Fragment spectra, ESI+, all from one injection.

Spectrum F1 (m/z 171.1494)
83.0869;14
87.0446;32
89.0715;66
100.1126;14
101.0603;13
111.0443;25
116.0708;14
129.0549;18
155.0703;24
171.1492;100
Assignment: Ion formula probably C9H19N2O+. RT = 0.1 min

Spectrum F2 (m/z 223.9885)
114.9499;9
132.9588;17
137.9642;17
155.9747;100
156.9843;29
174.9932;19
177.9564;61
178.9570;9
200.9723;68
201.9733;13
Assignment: Reads as inorganic or metal-containing ion. RT = 0.1 min

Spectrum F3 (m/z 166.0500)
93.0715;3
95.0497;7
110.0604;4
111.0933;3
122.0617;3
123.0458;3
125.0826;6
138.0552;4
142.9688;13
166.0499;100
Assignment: Ion formula probably C8H8NO3+. A better scan would help confirm this. RT = 0.1 min

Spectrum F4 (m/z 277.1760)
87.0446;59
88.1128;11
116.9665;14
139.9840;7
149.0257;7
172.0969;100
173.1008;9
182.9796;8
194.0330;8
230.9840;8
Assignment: Ion formula probably C12H25N2O5+. A better scan would help confirm this. RT = 0.5 min.
Peaks:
- 87.0446 C4H7O2+
- 88.1128 C5H14N+
- 172.0969 C8H14NO3+

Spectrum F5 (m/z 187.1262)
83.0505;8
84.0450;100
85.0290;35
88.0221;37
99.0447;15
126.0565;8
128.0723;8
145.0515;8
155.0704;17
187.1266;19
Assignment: Ion formula probably C9H19N2S+. The call may need more than this one scan. Much of the strong signal is not assigned to this ion. RT = 0.2 min

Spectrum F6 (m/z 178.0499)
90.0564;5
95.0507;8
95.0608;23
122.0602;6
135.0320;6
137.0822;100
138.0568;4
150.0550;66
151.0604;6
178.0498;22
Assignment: Composition C9H8NO3+; not identified further. A better scan would help confirm this. Much of the strong signal is not assigned to this ion. RT = 0.1 min

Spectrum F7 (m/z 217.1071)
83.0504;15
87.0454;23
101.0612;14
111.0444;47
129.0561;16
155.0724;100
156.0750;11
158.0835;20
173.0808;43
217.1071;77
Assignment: Ion formula probably C9H14N4NaO+. A better scan would help confirm this. Much of the strong signal is not assigned to this ion. RT = 0.1 min

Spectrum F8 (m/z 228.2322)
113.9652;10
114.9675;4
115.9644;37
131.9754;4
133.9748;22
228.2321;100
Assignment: Ion formula probably C14H30NO+. A better scan would help confirm this. RT = 0.1 min

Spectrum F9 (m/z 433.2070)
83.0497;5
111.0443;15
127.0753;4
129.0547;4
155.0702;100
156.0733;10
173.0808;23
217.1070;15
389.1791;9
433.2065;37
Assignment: [M+H]+ of C20H32O10; best candidate, uncertain: 1,4,7,14,17,20-hexaoxacyclohexacosane-8,13,21,26-tetrone, O=C1CCCCC(=O)OCCOCCOC(=O)CCCCC(=O)OCCOCCO1. Class: Carboxylic acids and derivatives. RT = 0.1 min.
Peaks:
- 83.0497 C5H7O+
- 111.0443 C6H7O2+
- 127.0753 C7H11O2+
- 129.0547 C6H9O3+
- 155.0702 C8H11O3+
- 173.0808 C8H13O4+
- 217.1070 C10H17O5+
- 433.2065 C20H33O10+ precursor
Candidates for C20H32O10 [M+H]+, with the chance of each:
- 0.67 1,4,7,14,17,20-hexaoxacyclohexacosane-8,13,21,26-tetrone, O=C1CCCCC(=O)OCCOCCOC(=O)CCCCC(=O)OCCOCCO1
- 0.33 other

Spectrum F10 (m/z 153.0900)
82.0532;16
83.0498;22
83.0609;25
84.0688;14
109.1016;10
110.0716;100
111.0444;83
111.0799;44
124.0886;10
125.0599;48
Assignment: Precursor loses C2H4 to 125.0599, C2H2O to 111.0799, C3H6 to 111.0444. By mass alone: 125.0599 C7H9O2+, 111.0444 C6H7O2+, 110.0716 C5H8N3+, 109.1016 C8H13+, 83.0609 C4H7N2+, 83.0498 C5H7O+. RT = 0.2 min

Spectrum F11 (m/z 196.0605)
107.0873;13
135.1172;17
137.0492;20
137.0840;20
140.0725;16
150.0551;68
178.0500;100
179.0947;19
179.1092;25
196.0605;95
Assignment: C9H10NO4+; most likely C9H9NO4 as [M+H]+. No structure assigned. RT = 0.2 min

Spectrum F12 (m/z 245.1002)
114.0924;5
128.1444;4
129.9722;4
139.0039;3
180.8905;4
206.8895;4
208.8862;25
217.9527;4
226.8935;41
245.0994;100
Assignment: By mass alone: 114.0924 C6H12NO+. RT = 0.5 min

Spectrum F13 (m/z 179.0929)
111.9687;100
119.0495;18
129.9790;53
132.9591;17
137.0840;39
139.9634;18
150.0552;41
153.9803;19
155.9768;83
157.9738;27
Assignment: Ion formula probably C8H11N4O+. A better scan would help confirm this. Much of the strong signal is not assigned to this ion. RT = 0.2 min

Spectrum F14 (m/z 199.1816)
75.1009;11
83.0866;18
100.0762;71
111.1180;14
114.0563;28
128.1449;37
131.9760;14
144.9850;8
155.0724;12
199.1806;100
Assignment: Ion formula probably C11H23N2O+. The call may need more than this one scan. RT = 0.1 min

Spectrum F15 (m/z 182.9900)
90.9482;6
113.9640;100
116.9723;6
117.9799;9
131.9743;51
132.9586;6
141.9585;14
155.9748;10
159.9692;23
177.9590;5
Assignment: Reads as inorganic or metal-containing ion. RT = 0.1 min

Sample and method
Species: Zea mays
Mass spectrometer: Q-Exactive
Method: Q-Exactive LC-MS/MS
Health: infected
Data set: 3D-Maize I
